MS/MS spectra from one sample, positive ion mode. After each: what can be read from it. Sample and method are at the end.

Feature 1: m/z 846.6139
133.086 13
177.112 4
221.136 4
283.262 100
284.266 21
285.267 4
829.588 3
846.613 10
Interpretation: [M+NH4]+ of C42H84O15; probably CCCCCCCCCCCCCCCC(=O)OCCOCCOCCOCCOCCOCCOCCOCCOCCOCCOCCOCCOCCO or a near isomer. tR 10.1 min.
Structure candidates for C42H84O15 [M+NH4]+, most likely first: CCCCCCCCCCCCCCCC(=O)OCCOCCOCCOCCOCCOCCOCCOCCOCCOCCOCCOCCOCCO 0.71 | something else 0.29
Fragment ions: 133.086 C6H13O3+ | 283.262 C18H35O2+ | 846.613 C42H88NO15+ precursor

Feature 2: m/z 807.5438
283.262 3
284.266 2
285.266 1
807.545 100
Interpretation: The ion is C40H80NaO14+. This ion alone may not settle the call. tR 10.1 min.

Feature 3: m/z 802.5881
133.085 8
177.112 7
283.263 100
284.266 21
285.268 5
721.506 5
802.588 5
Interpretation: [M+NH4]+ of C40H80O14; probably CCCCCCCCCCCCCCCC(=O)OCCOCCOCCOCCOCCOCCOCCOCCOCCOCCOCCOCCO or a near isomer. Class: Fatty Acyls. tR 10.1 min.
Structure candidates for C40H80O14 [M+NH4]+, most likely first: CCCCCCCCCCCCCCCC(=O)OCCOCCOCCOCCOCCOCCOCCOCCOCCOCCOCCOCCO 0.70 | something else 0.30
Fragment ions: 133.085 C6H13O3+ | 177.112 C8H17O4+ | 283.263 C18H35O2+ | 721.506 C38H73O12+ (loss of C2H11NO2) | 802.588 C40H84NO14+ precursor

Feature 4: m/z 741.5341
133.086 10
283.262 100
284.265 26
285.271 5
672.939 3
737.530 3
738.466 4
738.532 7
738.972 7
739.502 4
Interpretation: [M+H]+ of C38H76O13; a weak lead is CCCCCCCCCCCCCCCC(=O)OCCOCCOCCOCCOCCOCCOCCOCCOCCOCCOCCO or something close to it. tR 10.2 min.
Structure candidates for C38H76O13 [M+H]+, most likely first: CCCCCCCCCCCCCCCC(=O)OCCOCCOCCOCCOCCOCCOCCOCCOCCOCCOCCO 0.66 | something else 0.34
Fragment ions: 133.086 C6H13O3+ | 283.262 C18H35O2+

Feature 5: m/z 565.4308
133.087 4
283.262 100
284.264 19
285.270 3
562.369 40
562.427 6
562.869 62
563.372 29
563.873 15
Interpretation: The ion is C30H61O9+. This ion alone may not settle the call. Much of the strong signal is not assigned to this ion. tR 10.3 min.

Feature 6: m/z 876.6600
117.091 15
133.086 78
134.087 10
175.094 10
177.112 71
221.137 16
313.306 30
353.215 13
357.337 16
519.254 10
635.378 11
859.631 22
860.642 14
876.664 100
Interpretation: [M+NH4]+ of C44H90O15; a weak lead is CCCCCCCCCCCCCCCCOCCOCCOCCOCCOCCOCCOCCOCCOCCOCCOCCOCCOCCOCCO or something close to it. tR 10.5 min.
Structure candidates for C44H90O15 [M+NH4]+, most likely first: CCCCCCCCCCCCCCCCOCCOCCOCCOCCOCCOCCOCCOCCOCCOCCOCCOCCOCCOCCO 0.33 | something else 0.67
Fragment ions: 117.091 C6H13O2+ | 133.086 C6H13O3+ | 177.112 C8H17O4+ | 221.137 C10H21O5+ | 313.306 C20H41O2+ | 353.215 C16H33O8+ | 357.337 C22H45O3+ | 635.378 C28H59O15+ | 859.631 C44H91O15+ (loss of NH3) | 876.664 C44H94NO15+ precursor

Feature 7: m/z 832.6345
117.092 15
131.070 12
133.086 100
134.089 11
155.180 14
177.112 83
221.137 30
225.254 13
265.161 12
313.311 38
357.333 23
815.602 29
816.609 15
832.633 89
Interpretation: Likely formula C42H86O14 ([M+NH4]+, ion C42H90NO14+). tR 10.5 min.
Structure candidates for C42H86O14 [M+NH4]+, most likely first: CCCCCCCCCCCCCCCCOCCOCCOCCOCCOCCOCCOCCOCCOCCOCCOCCOCCOCCO 0.26 | something else 0.74
Fragment ions: 117.092 C6H13O2+ | 131.070 C6H11O3+ | 133.086 C6H13O3+ | 155.180 C11H23+ | 177.112 C8H17O4+ | 221.137 C10H21O5+ | 313.311 C20H41O2+ | 357.333 C22H45O3+ | 815.602 C42H87O14+ (loss of NH3) | 816.609 C41H86NO14+ (loss of CH4) | 832.633 C42H90NO14+ precursor

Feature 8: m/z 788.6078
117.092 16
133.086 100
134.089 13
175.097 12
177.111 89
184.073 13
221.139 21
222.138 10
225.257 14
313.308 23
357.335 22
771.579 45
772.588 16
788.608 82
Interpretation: [M+NH4]+ of C40H82O13; a weak lead is CCCCCCCCCCCCCCCCOCCOCCOCCOCCOCCOCCOCCOCCOCCOCCOCCOCCO or something close to it. tR 10.6 min.
Structure candidates for C40H82O13 [M+NH4]+, most likely first: CCCCCCCCCCCCCCCCOCCOCCOCCOCCOCCOCCOCCOCCOCCOCCOCCOCCO 0.35 | CCCCCCCCCCCCC(CC)COCCOCCOCCOCCOCCOCCOCCOCCOCCOCCOCCOCCO 0.03 | something else 0.62
Fragment ions: 117.092 C6H13O2+ | 133.086 C6H13O3+ | 175.097 C8H15O4+ | 177.111 C8H17O4+ | 221.139 C10H21O5+ | 225.257 C16H33+ | 313.308 C20H41O2+ | 357.335 C22H45O3+ | 771.579 C40H83O13+ (loss of NH3) | 788.608 C40H86NO13+ precursor

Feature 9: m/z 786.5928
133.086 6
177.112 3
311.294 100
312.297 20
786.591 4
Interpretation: [M+NH4]+ of C40H80O13; a weak lead is CCCCCCCCCCCCCCCCCC(=O)OCCOCCOCCOCCOCCOCCOCCOCCOCCOCCOCCO or something close to it. tR 10.9 min.
Structure candidates for C40H80O13 [M+NH4]+, most likely first: CCCCCCCCCCCCCCCCCC(=O)OCCOCCOCCOCCOCCOCCOCCOCCOCCOCCOCCO 0.66 | something else 0.34
Fragment ions: 133.086 C6H13O3+ | 311.294 C20H39O2+ | 786.591 C40H84NO13+ precursor

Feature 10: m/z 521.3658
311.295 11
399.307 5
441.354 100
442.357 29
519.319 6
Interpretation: Tentative formulas, best first: C34H49O4+ (89% of fragment height). tR 11.3 min.

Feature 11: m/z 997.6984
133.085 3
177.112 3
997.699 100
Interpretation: Likely formula C50H102O17 ([M+Na]+, ion C50H102NaO17+). This ion alone may not settle the call. tR 11.3 min.
Fragment ions: 133.085 C6H13O3+ | 177.112 C8H17O4+ | 997.699 C50H102NaO17+ precursor

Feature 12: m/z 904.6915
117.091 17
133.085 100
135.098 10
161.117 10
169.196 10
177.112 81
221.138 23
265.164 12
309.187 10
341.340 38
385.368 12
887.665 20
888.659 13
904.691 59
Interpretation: [M+NH4]+ of C46H94O15; a weak lead is CCCCCCCCCCCCCCCCCCOCCOCCOCCOCCOCCOCCOCCOCCOCCOCCOCCOCCOCCOCCO or something close to it. tR 11.4 min.
Structure candidates for C46H94O15 [M+NH4]+, most likely first: CCCCCCCCCCCCCCCCCCOCCOCCOCCOCCOCCOCCOCCOCCOCCOCCOCCOCCOCCOCCO 0.35 | something else 0.65
Fragment ions: 117.091 C6H13O2+ | 133.085 C6H13O3+ | 161.117 C8H17O3+ | 169.196 C12H25+ | 177.112 C8H17O4+ | 221.138 C10H21O5+ | 265.164 C12H25O6+ | 309.187 C21H25O2+ | 341.340 C22H45O2+ | 385.368 C24H49O3+ | 887.665 C46H95O15+ (loss of NH3) | 888.659 C45H94NO15+ (loss of CH4) | 904.691 C46H98NO15+ precursor

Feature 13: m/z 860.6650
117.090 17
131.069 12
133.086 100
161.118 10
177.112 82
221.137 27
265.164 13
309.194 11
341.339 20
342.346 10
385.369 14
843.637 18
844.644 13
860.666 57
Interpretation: Likely formula C44H90O14 ([M+NH4]+, ion C44H94NO14+). tR 11.4 min.
Structure candidates for C44H90O14 [M+NH4]+, most likely first: CCCCCCCCCCCCCCCCCCOCCOCCOCCOCCOCCOCCOCCOCCOCCOCCOCCOCCOCCO 0.33 | something else 0.67
Fragment ions: 117.090 C6H13O2+ | 131.069 C6H11O3+ | 133.086 C6H13O3+ | 161.118 C8H17O3+ | 177.112 C8H17O4+ | 221.137 C10H21O5+ | 265.164 C12H25O6+ | 341.339 C22H45O2+ | 385.369 C24H49O3+ | 843.637 C44H91O14+ (loss of NH3) | 844.644 C43H90NO14+ (loss of CH4) | 860.666 C44H94NO14+ precursor

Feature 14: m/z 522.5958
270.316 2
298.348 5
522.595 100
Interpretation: Likely formula C36H76N ([M]+, ion C36H76N+). Class: Organonitrogen compounds. tR 13.6 min.
Structure candidates for C36H76N [M]+, most likely first: hexadecyl-dimethyl-octadecylazanium, CCCCCCCCCCCCCCCCCC[N+](C)(C)CCCCCCCCCCCCCCCC 0.61 | something else 0.39
Fragment ions: 270.316 C18H40N+ | 298.348 C20H44N+ | 522.595 C36H76N+ precursor

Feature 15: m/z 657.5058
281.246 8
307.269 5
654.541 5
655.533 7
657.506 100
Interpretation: Best ion formula, uncertain: C39H70NaO6+. tR 13.8 min.

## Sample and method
Species named by the depositors: Homo sapiens
MS platform: maXis
Preparation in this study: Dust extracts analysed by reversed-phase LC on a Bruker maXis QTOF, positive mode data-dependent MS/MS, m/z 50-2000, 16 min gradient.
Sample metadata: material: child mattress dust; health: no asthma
Study: Mattress Dust
